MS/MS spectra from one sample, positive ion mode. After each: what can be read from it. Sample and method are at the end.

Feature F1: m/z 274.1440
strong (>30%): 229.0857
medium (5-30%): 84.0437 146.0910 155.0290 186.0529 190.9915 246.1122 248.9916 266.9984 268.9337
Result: Best ion formula, uncertain: C16H20NO3+. A better scan would help confirm this. Much of the strong signal is not assigned to this ion. RT = 0.4 min

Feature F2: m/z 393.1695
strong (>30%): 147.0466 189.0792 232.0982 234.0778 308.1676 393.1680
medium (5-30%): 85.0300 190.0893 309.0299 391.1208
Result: Mass differences fit C8H13NO5 to 190.0893. No confident formula. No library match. RT = 1.2 min

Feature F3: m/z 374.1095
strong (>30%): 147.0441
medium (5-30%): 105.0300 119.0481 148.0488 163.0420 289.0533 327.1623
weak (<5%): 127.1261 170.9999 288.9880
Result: Ion C15H20NO10+, likely [M+NH4]+ of C15H16O10; structure open. Another ion of the same compound would help confirm this. RT = 1.3 min.
Annotated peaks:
147.0441 = C9H7O2+

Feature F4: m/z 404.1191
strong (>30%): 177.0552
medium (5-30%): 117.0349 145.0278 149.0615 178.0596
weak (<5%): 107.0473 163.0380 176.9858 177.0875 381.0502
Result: Best ion formula, uncertain: C16H22NO11+. Another ion of the same compound would help confirm this. RT = 1.5 min.
Annotated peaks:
145.0278 = C9H5O2+
177.0552 = C10H9O3+

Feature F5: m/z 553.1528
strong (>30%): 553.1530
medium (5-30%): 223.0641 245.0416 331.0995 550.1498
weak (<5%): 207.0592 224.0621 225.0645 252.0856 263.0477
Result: Best ion formula, uncertain: C23H30NaO14+. A better scan would help confirm this. RT = 1.7 min

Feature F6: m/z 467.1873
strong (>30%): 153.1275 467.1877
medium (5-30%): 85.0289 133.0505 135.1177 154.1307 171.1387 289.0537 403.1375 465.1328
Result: Fragments with one fitting formula: 171.1387 C10H19O2+, 153.1275 C10H17O+, 85.0289 C4H5O2+. No confident formula. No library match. RT = 1.9 min

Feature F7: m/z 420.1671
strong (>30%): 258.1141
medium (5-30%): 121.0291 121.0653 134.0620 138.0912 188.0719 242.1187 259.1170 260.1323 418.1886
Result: Ion C21H26NO8+, likely [M+H]+ of C21H25NO8; structure open. RT = 2.2 min

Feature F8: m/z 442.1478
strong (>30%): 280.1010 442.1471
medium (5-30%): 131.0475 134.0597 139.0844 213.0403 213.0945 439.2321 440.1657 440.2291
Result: Ion formula C21H25NNaO8+; adduct and structure open. Another ion of the same compound would help confirm this. RT = 2.2 min

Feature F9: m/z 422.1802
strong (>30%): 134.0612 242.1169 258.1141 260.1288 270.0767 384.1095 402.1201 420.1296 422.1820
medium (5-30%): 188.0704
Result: Mass differences fit C6H12O6 to 242.1169. No confident formula. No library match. RT = 2.2 min

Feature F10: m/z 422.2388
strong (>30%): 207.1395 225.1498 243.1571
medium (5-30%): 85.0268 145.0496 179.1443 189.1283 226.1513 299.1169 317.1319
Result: Ion C19H36NO9+, likely [M+NH4]+ of C19H32O9; structure open. A better scan would help confirm this. RT = 2.2 min.
Annotated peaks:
145.0496 = C6H9O4+
179.1443 = C12H19O+
189.1283 = C13H17O+
225.1498 = C13H21O3+

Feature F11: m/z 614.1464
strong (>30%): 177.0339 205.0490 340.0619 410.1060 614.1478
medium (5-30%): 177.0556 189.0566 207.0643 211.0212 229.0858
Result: Formula candidates: C28H28N3O11S+ (95% of fragment height). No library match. RT = 2.3 min

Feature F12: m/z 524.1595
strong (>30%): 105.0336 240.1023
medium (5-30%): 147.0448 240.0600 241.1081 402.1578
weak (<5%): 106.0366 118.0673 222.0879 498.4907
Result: Best ion formula, uncertain: C24H30NO10S+. A better scan would help confirm this. RT = 2.3 min.
Annotated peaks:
105.0336 = C7H5O+
147.0448 = C9H7O2+
240.1023 = C15H14NO2+

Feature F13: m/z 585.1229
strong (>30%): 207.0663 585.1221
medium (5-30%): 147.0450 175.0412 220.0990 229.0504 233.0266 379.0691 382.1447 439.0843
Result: Ion C26H26NaO14+, likely [M+Na]+ of C26H26O14; structure open. RT = 2.3 min

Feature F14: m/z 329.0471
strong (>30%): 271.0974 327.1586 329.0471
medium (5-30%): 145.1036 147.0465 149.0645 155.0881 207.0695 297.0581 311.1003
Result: Ion formula C15H14NaO5S+; adduct and structure open. Another ion of the same compound would help confirm this. Much of the strong signal is not assigned to this ion. RT = 2.6 min

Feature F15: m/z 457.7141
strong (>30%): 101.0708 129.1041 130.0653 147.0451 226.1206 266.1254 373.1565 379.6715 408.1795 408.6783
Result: Fragments with one fitting formula: 130.0653 C9H8N+, 101.0708 C4H9N2O+. No confident formula. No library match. RT = 2.7 min

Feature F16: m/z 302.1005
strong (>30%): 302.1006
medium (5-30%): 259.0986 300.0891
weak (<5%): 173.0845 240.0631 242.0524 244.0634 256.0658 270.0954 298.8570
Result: Ion formula C14H17NNaO5+; adduct and structure open. Another ion of the same compound would help confirm this. RT = 2.9 min

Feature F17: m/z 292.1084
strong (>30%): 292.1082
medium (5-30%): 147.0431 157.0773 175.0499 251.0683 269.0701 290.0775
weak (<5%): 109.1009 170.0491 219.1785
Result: Fragments with one fitting formula: 109.1009 C8H13+. No confident formula. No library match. RT = 3.0 min

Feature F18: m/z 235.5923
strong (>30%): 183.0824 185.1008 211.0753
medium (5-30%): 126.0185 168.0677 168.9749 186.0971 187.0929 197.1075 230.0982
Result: No confident formula. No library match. RT = 3.1 min

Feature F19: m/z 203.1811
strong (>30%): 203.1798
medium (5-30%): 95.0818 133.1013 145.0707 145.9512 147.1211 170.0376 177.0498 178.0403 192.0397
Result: Fragments with one fitting formula: 133.1013 C10H13+. No confident formula. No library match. RT = 3.1 min

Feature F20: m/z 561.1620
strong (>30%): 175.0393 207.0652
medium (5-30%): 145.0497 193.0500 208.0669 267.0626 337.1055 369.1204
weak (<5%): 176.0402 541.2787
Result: [M+H]+ of C27H28O13; a weak lead is 5-O-caffeoyl-4-O-sinapoylquinic acid, COc1cc(C=CC(=O)OC2C(O)CC(O)(C(=O)O)CC2OC(=O)C=Cc2ccc(O)c(O)c2)cc(OC)c1O or something close to it. RT = 3.2 min.
Ranked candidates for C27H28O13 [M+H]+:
COc1cc(C=CC(=O)OC2(C(=O)O)CC(O)C(O)C(OC(=O)C=Cc3ccc(O)c(O)c3)C2)cc(OC)c1O, p=0.10
5-O-caffeoyl-4-O-sinapoylquinic acid, COc1cc(C=CC(=O)OC2C(O)CC(O)(C(=O)O)CC2OC(=O)C=Cc2ccc(O)c(O)c2)cc(OC)c1O, p=0.08
not listed, p=0.82
Annotated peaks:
145.0497 = C6H9O4+
175.0393 = C10H7O3+
193.0500 = C10H9O4+
207.0652 = C11H11O4+

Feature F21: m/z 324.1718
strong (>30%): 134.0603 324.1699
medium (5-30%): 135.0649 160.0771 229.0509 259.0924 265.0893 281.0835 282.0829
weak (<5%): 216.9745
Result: Best ion formula, uncertain: C19H22N3O2+. RT = 3.6 min.
Annotated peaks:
134.0603 = C8H8NO+
324.1699 = precursor

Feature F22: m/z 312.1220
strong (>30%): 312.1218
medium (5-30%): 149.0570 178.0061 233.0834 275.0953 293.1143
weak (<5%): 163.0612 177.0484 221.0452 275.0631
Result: Ion formula C16H19NNaO4+; adduct and structure open. Another ion of the same compound would help confirm this. RT = 3.6 min

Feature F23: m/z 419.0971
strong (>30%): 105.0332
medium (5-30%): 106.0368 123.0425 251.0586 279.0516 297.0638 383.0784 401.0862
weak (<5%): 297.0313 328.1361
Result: Best ion formula, uncertain: C20H19O10+. A better scan would help confirm this. RT = 3.8 min.
Annotated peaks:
105.0332 = C7H5O+

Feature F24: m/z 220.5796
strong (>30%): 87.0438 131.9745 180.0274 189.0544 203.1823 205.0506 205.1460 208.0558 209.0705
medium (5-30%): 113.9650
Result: No confident formula. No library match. RT = 3.9 min

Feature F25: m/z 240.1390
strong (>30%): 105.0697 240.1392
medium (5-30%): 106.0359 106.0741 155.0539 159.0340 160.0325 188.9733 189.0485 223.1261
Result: Ion formula C16H18NO+; adduct and structure open. A better scan would help confirm this. RT = 4.0 min

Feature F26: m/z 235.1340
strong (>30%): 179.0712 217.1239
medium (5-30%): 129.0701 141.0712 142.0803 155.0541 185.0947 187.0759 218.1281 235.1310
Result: Ion formula C14H19O3+; adduct and structure open. A better scan would help confirm this. RT = 4.4 min

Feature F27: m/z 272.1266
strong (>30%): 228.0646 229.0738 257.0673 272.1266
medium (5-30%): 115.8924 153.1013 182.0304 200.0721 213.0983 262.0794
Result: Ion formula C14H19NNaO3+; adduct and structure open. Another ion of the same compound would help confirm this. RT = 4.5 min

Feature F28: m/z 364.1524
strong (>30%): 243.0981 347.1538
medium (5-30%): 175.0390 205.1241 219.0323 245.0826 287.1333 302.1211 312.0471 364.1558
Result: Best ion formula, uncertain: C20H23NNaO4+. A better scan would help confirm this. Much of the strong signal is not assigned to this ion. RT = 4.5 min

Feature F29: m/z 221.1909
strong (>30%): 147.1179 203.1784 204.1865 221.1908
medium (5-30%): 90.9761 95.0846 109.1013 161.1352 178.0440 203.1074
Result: Ion formula C15H25O+; adduct and structure open. RT = 4.6 min

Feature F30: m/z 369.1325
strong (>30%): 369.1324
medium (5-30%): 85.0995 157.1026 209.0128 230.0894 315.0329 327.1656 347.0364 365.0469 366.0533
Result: Best ion formula, uncertain: C19H22NaO6+. Another ion of the same compound would help confirm this. RT = 4.6 min

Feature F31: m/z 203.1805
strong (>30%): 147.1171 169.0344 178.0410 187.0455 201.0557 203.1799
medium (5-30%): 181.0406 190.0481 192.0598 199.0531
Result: Best ion formula, uncertain: C15H23+. A better scan would help confirm this. Much of the strong signal is not assigned to this ion. RT = 4.6 min

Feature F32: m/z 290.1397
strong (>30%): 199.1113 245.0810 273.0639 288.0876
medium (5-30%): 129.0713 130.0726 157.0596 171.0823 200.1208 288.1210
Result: Best ion formula, uncertain: C16H20NO4+. Much of the strong signal is not assigned to this ion. RT = 4.6 min

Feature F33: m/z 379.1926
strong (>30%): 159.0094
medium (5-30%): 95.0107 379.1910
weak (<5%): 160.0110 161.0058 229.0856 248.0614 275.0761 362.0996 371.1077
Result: Formula candidates: C19H32NaO4S+ (60% of fragment height). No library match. RT = 4.7 min

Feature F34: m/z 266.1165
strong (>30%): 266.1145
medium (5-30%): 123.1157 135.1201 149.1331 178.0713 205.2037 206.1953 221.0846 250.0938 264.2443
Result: Ion formula C15H17NNaO2+; adduct and structure open. Another ion of the same compound would help confirm this. RT = 4.9 min

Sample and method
Sample origin: Citrus sinensis
Mass spectrometer: maXis 4G
Preparation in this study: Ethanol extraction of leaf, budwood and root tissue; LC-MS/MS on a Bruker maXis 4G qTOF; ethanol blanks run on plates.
Run details: strain: Parson Brown scion; health: Survivor; genotype: rootstock Sour Orange; disease rating: 2; material: Roots; setting: orchard grove; extract: ethanol
Study: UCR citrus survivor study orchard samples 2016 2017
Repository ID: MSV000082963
